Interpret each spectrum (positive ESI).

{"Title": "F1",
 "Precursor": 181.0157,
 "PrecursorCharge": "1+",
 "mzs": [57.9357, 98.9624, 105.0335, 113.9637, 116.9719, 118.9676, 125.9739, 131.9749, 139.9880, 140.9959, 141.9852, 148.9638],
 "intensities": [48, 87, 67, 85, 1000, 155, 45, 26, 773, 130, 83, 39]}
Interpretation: Likely inorganic or metal-containing ion. Estimated probability 0.80. It comes off at 6.0 min.

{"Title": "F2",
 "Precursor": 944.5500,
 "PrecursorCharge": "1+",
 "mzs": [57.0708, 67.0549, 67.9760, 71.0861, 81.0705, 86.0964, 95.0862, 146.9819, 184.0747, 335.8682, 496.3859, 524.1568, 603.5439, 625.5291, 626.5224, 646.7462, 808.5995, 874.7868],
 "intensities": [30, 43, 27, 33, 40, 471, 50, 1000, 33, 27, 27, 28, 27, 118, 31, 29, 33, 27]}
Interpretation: Unknown. It comes off at 6.5 min.

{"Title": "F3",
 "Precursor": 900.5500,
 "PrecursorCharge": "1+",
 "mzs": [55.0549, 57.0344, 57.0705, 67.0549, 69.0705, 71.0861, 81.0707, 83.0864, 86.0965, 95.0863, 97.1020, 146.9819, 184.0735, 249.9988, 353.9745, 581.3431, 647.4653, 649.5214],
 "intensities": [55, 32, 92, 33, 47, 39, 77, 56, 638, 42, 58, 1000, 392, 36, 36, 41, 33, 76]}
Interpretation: No confident match or formula. It comes off at 6.1 min.

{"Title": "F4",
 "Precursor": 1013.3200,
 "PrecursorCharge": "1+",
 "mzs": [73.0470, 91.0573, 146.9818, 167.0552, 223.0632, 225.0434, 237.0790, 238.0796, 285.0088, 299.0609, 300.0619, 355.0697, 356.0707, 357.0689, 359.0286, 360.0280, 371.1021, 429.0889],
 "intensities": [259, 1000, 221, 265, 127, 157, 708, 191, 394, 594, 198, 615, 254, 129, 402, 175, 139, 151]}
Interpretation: Likely siloxane background ion. Estimated probability 0.95. It comes off at 6.3 min.

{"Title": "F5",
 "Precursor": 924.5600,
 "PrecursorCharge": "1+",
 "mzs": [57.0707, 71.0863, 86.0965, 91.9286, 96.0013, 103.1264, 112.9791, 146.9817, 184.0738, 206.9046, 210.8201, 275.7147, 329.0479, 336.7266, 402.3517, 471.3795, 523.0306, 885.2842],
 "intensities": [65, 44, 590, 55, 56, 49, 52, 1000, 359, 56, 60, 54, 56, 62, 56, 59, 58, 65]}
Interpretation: Unassigned. It comes off at 6.0 min.

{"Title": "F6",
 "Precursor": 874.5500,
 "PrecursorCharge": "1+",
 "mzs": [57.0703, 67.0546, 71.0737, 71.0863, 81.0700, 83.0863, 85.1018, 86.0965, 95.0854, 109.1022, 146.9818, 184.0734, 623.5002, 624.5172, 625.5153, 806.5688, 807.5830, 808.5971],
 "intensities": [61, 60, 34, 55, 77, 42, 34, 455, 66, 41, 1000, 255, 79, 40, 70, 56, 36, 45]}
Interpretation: Not annotated. It comes off at 6.2 min.

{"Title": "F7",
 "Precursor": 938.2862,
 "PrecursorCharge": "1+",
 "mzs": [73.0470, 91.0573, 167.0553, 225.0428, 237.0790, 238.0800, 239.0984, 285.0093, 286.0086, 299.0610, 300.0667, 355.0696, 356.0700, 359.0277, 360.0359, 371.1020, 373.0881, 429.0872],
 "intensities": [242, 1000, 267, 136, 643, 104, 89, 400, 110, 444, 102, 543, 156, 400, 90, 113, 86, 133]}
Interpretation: Likely siloxane background ion. Estimated probability 0.95. It comes off at 5.9 min.

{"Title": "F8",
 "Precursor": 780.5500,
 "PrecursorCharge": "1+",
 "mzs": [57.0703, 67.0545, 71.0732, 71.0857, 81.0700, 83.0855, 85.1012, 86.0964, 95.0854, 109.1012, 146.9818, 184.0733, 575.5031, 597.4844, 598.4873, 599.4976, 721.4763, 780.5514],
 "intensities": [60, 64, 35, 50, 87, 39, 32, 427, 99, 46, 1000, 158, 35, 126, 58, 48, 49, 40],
 "assignment": ["C4H9+", "C5H7+", "", "C5H11+", "C6H9+", "", "", "C5H12N+", "C7H11+", "C8H13+", "C2H5NaO4P+", "", "", "", "", "", "C39H71NaO8P+ (loss of C3H9N)", "precursor"]}
Interpretation: C42H80NNaO8P+; most likely C42H80NO8P as [M+Na]+. No structure assigned. Likely class: Glycerophospholipids. Estimated probability 0.82. It comes off at 6.3 min.

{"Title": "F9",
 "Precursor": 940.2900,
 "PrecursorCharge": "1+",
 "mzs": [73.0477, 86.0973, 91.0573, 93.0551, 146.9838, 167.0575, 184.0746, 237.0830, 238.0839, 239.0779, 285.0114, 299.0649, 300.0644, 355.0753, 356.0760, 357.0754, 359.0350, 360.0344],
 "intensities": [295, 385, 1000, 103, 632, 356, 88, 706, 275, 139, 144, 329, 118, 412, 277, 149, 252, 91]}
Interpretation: Not annotated. It comes off at 6.3 min.

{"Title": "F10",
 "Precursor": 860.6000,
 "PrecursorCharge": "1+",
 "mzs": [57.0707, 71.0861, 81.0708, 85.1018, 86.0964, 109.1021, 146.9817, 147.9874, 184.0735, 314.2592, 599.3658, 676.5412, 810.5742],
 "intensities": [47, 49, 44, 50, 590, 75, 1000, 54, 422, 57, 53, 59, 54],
 "assignment": ["C4H9+", "C5H11+", "C6H9+", "C6H13+", "C5H12N+", "C8H13+", "", "", "C5H15NO4P+", "", "", "C41H75NO4P+", ""]}
Interpretation: Best ion formula, uncertain: C46H87NO11P+. Estimated probability 0.61. It comes off at 6.4 min.

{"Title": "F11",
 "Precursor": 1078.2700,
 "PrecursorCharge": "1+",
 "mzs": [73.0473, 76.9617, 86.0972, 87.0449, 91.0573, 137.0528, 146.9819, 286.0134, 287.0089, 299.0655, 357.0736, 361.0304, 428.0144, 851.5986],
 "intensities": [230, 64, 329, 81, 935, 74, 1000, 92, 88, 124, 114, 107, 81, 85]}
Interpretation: No confident match or formula. It comes off at 6.3 min.

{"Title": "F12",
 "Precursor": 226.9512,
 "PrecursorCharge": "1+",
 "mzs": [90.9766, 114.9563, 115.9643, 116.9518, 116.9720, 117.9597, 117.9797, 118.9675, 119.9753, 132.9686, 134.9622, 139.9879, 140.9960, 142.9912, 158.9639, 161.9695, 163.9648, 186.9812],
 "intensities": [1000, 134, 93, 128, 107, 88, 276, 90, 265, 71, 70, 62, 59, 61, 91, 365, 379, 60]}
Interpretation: Likely inorganic or metal-containing ion. Estimated probability 0.80. It comes off at 6.1 min.

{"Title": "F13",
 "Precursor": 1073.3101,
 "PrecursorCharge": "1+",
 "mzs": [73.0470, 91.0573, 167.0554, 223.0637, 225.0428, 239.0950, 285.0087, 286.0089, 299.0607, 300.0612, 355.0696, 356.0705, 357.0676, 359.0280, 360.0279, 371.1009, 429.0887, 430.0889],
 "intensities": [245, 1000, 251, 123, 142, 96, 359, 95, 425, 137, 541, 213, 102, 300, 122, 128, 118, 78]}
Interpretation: Likely siloxane background ion. Estimated probability 0.95. It comes off at 6.2 min.

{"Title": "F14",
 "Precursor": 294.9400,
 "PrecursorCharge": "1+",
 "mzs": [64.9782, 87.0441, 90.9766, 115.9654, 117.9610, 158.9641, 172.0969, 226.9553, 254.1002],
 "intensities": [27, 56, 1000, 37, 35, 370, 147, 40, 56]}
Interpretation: Likely inorganic or metal-containing ion. Estimated probability 0.80. It comes off at 6.3 min.

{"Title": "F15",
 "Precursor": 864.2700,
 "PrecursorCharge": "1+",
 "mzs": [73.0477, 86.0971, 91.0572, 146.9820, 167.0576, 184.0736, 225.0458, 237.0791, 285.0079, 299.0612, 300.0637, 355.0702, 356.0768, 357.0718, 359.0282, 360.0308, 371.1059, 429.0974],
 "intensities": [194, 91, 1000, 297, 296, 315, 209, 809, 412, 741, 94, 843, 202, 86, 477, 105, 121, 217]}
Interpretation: Likely siloxane background ion. Estimated probability 0.95. It comes off at 6.5 min.

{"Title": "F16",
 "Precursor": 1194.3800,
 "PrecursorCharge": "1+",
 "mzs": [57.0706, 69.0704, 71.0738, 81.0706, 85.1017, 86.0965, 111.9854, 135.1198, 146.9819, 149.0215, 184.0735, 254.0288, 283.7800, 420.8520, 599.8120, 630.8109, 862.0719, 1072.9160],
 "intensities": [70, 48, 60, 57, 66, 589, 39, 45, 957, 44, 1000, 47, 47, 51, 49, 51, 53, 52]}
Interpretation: Not annotated. It comes off at 6.1 min.

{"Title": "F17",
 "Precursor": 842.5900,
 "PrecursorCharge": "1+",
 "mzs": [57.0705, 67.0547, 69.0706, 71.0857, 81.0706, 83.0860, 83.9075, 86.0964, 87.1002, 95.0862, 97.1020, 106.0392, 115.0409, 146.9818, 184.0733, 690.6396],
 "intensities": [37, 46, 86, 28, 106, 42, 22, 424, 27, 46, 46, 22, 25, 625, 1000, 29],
 "assignment": ["", "C5H7+", "C5H9+", "", "C6H9+", "C6H11+", "", "C5H12N+", "", "C7H11+", "C7H13+", "", "", "", "C5H15NO4P+", ""]}
Interpretation: Tentatively the lipid PC 38:4;O2 (C46H84NO10P, [M+H]+). Estimated probability 0.57. It comes off at 6.1 min.

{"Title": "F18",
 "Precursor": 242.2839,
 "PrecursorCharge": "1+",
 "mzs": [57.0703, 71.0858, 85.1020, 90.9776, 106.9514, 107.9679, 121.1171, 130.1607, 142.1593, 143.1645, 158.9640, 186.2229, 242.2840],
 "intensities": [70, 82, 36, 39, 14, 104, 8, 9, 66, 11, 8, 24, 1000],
 "assignment": ["C4H9+", "C5H11+", "C6H13+", "", "", "", "", "", "C9H20N+", "", "", "", "precursor"]}
Interpretation: Ion formula C16H36N+; adduct and structure open. Likely class: Organonitrogen compounds. Estimated probability 0.99. It comes off at 6.3 min.

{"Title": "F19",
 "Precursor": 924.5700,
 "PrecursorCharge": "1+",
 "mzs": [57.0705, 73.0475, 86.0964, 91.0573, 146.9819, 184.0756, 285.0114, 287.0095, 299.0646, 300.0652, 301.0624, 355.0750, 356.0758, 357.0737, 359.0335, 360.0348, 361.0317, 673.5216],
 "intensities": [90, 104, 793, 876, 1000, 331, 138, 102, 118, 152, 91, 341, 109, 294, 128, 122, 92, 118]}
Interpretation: No annotation. It comes off at 6.3 min.

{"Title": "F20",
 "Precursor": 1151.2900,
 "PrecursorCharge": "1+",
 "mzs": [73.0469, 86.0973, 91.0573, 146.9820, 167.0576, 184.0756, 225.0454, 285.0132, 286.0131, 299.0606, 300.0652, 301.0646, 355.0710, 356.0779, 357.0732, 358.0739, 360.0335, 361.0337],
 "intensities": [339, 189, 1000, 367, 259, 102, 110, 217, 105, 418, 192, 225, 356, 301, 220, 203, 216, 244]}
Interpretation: Not annotated. It comes off at 6.4 min.

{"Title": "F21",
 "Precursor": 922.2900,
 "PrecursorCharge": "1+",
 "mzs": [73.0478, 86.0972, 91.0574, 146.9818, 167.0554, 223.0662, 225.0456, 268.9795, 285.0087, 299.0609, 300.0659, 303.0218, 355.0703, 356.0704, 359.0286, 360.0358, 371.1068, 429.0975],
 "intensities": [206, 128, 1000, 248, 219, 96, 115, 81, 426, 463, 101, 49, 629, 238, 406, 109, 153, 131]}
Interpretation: Likely siloxane background ion. Estimated probability 0.95. It comes off at 6.3 min.

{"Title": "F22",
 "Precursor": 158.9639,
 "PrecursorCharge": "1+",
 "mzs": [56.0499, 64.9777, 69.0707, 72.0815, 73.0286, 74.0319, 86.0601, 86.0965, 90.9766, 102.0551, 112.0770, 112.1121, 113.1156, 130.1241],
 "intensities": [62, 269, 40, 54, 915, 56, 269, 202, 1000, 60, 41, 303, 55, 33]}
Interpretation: Likely inorganic or metal-containing ion. A better scan would help confirm this. Estimated probability 0.70. It comes off at 6.3 min.

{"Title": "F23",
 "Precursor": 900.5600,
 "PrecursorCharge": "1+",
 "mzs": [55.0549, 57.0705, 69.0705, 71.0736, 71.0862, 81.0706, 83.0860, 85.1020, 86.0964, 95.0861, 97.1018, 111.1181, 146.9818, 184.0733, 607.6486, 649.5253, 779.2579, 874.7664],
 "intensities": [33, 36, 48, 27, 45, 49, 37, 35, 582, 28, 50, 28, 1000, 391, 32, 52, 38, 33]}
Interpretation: Unassigned. It comes off at 5.9 min.

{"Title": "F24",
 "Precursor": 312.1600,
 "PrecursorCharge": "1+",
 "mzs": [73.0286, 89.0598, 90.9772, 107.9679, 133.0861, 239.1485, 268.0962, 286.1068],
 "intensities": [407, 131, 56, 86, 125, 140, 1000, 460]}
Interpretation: Unassigned. It comes off at 6.4 min.

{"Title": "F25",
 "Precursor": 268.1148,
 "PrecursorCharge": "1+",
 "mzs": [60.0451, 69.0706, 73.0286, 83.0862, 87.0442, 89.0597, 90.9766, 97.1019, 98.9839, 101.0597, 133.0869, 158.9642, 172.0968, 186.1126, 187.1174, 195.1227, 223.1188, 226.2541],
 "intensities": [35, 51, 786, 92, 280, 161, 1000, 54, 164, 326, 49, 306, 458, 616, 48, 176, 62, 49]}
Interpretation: Unassigned. It comes off at 6.3 min.

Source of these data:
MS platform: Q Exactive
Preparation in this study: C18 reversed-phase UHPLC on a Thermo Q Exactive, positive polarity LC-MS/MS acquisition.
Run type: standard
Method: C18 RP-UHPLC, positive mode, Q Exactive
Project: ONR HumanStudy
MassIVE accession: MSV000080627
